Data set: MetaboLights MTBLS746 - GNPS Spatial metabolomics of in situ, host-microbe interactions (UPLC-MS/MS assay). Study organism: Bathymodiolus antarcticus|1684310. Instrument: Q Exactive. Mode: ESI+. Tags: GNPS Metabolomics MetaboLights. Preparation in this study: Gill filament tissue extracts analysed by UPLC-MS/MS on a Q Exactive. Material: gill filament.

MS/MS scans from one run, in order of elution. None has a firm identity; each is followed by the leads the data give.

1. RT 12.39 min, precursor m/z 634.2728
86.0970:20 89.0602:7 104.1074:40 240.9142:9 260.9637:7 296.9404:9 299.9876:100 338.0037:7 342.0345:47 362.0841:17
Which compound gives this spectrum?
Low-mass fragments fit 104.1074 C5H14NO+, 89.0602 C4H9O2+, 86.0970 C5H12N+.

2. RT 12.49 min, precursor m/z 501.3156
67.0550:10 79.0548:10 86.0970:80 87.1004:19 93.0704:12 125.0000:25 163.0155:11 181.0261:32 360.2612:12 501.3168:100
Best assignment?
Low-mass fragments fit 93.0704 C7H9+, 86.0970 C5H12N+, 79.0548 C6H7+, 67.0550 C5H7+.

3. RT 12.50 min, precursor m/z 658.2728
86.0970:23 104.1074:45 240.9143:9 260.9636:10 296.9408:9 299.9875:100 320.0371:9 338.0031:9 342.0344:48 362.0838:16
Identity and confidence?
Low-mass fragments fit 104.1074 C5H14NO+, 86.0970 C5H12N+.

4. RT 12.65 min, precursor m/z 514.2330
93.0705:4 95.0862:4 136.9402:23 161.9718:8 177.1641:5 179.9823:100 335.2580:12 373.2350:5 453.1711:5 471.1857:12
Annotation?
Not annotated.

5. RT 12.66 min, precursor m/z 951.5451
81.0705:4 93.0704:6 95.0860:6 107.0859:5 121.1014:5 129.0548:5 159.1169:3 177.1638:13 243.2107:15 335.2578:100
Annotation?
Composition C46H85N2O14P2+; not identified further. Another ion of the same compound would help confirm this.

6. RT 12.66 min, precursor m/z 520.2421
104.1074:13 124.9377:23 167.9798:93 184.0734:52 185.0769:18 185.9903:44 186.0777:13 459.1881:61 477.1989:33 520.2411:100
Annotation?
Low-mass fragments fit 104.1074 C5H14NO+.

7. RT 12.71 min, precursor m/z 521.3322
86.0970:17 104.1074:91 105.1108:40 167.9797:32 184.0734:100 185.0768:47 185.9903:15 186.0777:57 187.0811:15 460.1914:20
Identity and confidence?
Low-mass fragments fit 104.1074 C5H14NO+, 86.0970 C5H12N+.

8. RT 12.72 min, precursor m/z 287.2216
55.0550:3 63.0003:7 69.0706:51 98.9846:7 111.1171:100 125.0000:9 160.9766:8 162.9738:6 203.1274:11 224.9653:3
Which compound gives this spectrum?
[M+H]+ of C16H30O4, probably 2,2,4-Trimethyl-1,3-pentadienol diisobutyrate, CC(C)C(=O)OCC(C)(C)C(OC(=O)C(C)C)C(C)C. Likely class: Carboxylic acids and derivatives. Confidence 0.89.
Fragment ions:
- 111.1171 C8H15+
- 69.0706 C5H9+
Possible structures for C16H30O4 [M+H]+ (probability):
- 2,2,4-Trimethyl-1,3-pentadienol diisobutyrate, CC(C)C(=O)OCC(C)(C)C(OC(=O)C(C)C)C(C)C 89%
- something else 11%

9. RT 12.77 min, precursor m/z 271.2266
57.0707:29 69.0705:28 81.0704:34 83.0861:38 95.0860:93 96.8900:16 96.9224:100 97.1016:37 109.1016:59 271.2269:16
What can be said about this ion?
Likely formula C16H30O3 ([M+H]+, ion C16H31O3+). Confidence 0.82.
Fragment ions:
- 271.2269 C16H31O3+ precursor
- 109.1016 C8H13+
- 97.1016 C7H13+
- 95.0860 C7H11+
- 83.0861 C6H11+
- 81.0704 C6H9+
- 69.0705 C5H9+
- 57.0707 C4H9+

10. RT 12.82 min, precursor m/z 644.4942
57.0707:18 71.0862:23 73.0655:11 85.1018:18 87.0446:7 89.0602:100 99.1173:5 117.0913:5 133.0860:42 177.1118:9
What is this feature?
Tentatively CCCCCCCCCCCCOCCOCCOCCOCCOCCOCCOCCOCCOCCOCCO or a related isomer (C32H66O11, [M+NH4]+). Likely class: Organooxygen compounds. Confidence 0.53.
Fragment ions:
- 177.1118 C8H17O4+
- 133.0860 C6H13O3+
- 117.0913 C6H13O2+
- 99.1173 C7H15+
- 89.0602 C4H9O2+
- 87.0446 C4H7O2+
- 85.1018 C6H13+
- 73.0655 C4H9O+
- 71.0862 C5H11+
- 57.0707 C4H9+
Possible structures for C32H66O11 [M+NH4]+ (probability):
- CCCCCCCCCCCCOCCOCCOCCOCCOCCOCCOCCOCCOCCOCCO 53%
- something else 47%

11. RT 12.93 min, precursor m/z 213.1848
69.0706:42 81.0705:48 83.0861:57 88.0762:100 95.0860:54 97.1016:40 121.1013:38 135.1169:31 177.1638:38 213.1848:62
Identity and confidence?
Likely formula C13H24O2 ([M+H]+, ion C13H25O2+). Confidence 0.88.
Fragment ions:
- 213.1848 C13H25O2+ precursor
- 177.1638 C13H21+
- 135.1169 C10H15+
- 97.1016 C7H13+
- 95.0860 C7H11+
- 83.0861 C6H11+
- 81.0705 C6H9+
- 69.0706 C5H9+

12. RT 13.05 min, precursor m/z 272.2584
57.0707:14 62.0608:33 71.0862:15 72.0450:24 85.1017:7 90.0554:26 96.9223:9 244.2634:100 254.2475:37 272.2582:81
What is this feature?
Likely formula C16H33NO2 ([M+H]+, ion C16H34NO2+). Confidence 0.87.
Fragment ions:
- 272.2582 C16H34NO2+ precursor
- 244.2634 C15H34NO+
- 90.0554 C3H8NO2+
- 85.1017 C6H13+
- 72.0450 C3H6NO+
- 71.0862 C5H11+
- 62.0608 C2H8NO+
- 57.0707 C4H9+

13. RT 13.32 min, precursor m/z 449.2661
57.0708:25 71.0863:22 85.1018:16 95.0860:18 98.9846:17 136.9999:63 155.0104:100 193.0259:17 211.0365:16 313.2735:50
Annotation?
Formula candidates: C22H42O7P+ 0.35. Low-mass fragments fit 95.0860 C7H11+, 85.1018 C6H13+, 71.0863 C5H11+.

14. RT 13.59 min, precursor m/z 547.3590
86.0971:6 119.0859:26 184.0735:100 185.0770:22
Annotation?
Low-mass fragments fit 119.0859 C9H11+, 86.0971 C5H12N+.

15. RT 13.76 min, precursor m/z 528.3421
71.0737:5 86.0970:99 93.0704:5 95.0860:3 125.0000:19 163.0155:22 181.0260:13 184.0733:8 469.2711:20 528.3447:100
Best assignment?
Formula candidates: C26H52NNaO6P+ 0.45. Mass differences fit C3H9N to 469.2711. Low-mass fragments fit 86.0970 C5H12N+.

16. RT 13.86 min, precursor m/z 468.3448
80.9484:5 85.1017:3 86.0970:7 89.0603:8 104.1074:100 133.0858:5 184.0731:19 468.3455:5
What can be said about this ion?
Likely the lipid LPC O-15:0 (C23H50NO6P, [M+H]+). Confidence 0.84.
Fragment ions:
- 468.3455 C23H51NO6P+ precursor
- 184.0731 C5H15NO4P+
- 104.1074 C5H14NO+
- 86.0970 C5H12N+

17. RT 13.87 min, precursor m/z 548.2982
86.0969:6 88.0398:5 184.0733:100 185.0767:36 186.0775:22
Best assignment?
A weak lead: LPS 20:3, C26H46NO9P, [M+H]+. Confidence 0.58.
Fragment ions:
- 184.0733 C5H15NO4P+
- 88.0398 C3H6NO2+
- 86.0969 C5H12N+

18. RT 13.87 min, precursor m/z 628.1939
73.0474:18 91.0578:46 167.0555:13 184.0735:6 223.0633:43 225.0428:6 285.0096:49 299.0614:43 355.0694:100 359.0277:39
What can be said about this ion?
Reads as siloxane background ion. Confidence 0.95.

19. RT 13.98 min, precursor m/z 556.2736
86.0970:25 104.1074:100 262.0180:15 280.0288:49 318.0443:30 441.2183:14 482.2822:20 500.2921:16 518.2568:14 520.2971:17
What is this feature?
Mass differences fit HCl to 520.2971. Low-mass fragments fit 104.1074 C5H14NO+, 86.0970 C5H12N+.

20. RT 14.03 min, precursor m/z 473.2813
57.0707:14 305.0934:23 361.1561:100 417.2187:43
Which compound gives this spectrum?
Likely formula C28H41O4P ([M+H]+, ion C28H42O4P+). Likely class: Organic phosphoric acids and derivatives. Confidence 0.80.
Fragment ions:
- 417.2187 C24H34O4P+
- 361.1561 C20H26O4P+
- 57.0707 C4H9+
Possible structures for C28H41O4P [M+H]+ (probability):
- CC(C)(C)c1cc2c(c(C(C)(C)C)c1)OP(=O)(O)Oc1c-2cc(C(C)(C)C)cc1C(C)(C)C 49%
- something else 51%

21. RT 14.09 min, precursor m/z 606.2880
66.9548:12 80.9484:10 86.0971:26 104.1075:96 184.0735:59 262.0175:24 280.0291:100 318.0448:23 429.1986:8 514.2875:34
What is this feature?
Formula candidates: C24H49NO14P+ 0.19. Low-mass fragments fit 104.1075 C5H14NO+, 86.0971 C5H12N+.

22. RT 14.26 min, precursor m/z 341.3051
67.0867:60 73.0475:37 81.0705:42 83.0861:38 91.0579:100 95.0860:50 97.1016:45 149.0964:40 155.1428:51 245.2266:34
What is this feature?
Tentative composition C21H41O3+. Confidence 0.85.
Fragment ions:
- 245.2266 C18H29+
- 155.1428 C10H19O+
- 149.0964 C10H13O+
- 97.1016 C7H13+
- 95.0860 C7H11+
- 83.0861 C6H11+
- 81.0705 C6H9+

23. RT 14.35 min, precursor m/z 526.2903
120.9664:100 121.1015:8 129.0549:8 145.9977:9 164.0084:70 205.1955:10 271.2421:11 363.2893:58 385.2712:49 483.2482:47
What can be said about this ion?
Composition C25H46NNaO7P+; not identified further. Confidence 0.97.
Fragment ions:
- 483.2482 C23H41NaO7P+
- 385.2712 C23H38NaO3+
- 271.2421 C20H31+
- 205.1955 C15H25+
- 164.0084 C2H8NNaO4P+
- 145.9977 C2H6NNaO3P+
- 129.0549 C6H9O3+
- 121.1015 C9H13+

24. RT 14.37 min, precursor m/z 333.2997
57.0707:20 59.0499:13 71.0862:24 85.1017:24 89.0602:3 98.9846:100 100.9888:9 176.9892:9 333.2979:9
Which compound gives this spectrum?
Tentative composition C19H41O4+. The call may need more than this one scan. Much of the strong signal is not assigned to this ion.

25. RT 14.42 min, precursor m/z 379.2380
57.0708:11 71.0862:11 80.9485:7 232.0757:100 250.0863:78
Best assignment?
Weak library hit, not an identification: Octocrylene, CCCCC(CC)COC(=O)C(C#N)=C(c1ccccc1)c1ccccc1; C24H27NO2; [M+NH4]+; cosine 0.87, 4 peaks. Formula candidates: C24H31N2O2+ 0.15. Low-mass fragments fit 71.0862 C5H11+.

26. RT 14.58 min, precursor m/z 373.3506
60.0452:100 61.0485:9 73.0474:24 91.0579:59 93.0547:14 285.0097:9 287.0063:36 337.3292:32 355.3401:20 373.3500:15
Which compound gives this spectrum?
Composition C22H46NO3+; not identified further. The selected precursor is its M+1 isotope peak.

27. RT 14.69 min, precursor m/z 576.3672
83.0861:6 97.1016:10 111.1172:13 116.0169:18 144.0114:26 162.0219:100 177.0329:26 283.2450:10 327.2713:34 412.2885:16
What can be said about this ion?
Low-mass fragments fit 111.1172 C8H15+, 97.1016 C7H13+, 83.0861 C6H11+.

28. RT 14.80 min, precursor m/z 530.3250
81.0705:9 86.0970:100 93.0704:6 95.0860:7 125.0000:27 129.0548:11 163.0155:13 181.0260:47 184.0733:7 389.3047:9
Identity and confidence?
Tentative composition C27H49NO7P+. Confidence 0.53.
Fragment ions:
- 389.3047 C25H41O3+
- 184.0733 C5H15NO4P+
- 181.0260 C5H10O5P+
- 163.0155 C5H8O4P+
- 129.0548 C6H9O3+
- 125.0000 C2H6O4P+
- 95.0860 C7H11+
- 93.0704 C7H9+
- 86.0970 C5H12N+
- 81.0705 C6H9+

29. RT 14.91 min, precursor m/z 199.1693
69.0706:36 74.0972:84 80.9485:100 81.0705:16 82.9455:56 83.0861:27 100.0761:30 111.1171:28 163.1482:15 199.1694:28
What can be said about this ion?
Likely formula C12H22O2 ([M+H]+, ion C12H23O2+).

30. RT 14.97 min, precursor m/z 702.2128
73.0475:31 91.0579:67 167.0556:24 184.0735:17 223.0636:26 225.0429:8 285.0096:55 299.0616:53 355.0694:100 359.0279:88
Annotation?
Reads as siloxane background ion. Confidence 0.95.

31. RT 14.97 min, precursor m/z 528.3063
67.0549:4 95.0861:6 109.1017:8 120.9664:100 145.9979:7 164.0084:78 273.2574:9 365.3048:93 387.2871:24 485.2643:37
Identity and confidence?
Composition C25H48NNaO7P+; not identified further. Likely class: Glycerophospholipids. Confidence 1.00.
Fragment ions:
- 485.2643 C23H43NaO7P+
- 387.2871 C23H40NaO3+
- 164.0084 C2H8NNaO4P+
- 145.9979 C2H6NNaO3P+
- 109.1017 C8H13+
- 95.0861 C7H11+
- 67.0549 C5H7+

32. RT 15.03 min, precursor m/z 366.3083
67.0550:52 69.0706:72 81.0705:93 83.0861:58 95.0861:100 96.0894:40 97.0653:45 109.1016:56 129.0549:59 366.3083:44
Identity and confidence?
Tentative composition C23H41O3+. The selected precursor is its M+1 isotope peak. Confidence 0.51.

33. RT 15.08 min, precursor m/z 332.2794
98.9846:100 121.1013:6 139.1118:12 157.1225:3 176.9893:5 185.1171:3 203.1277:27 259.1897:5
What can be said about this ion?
Tentative composition C18H38NO4+. Another ion of the same compound would help confirm this. Much of the strong signal is not assigned to this ion.

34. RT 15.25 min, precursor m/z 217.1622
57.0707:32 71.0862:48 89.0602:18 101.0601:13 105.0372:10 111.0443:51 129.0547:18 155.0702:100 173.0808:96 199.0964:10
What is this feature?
Low-mass fragments fit 71.0862 C5H11+, 57.0707 C4H9+.
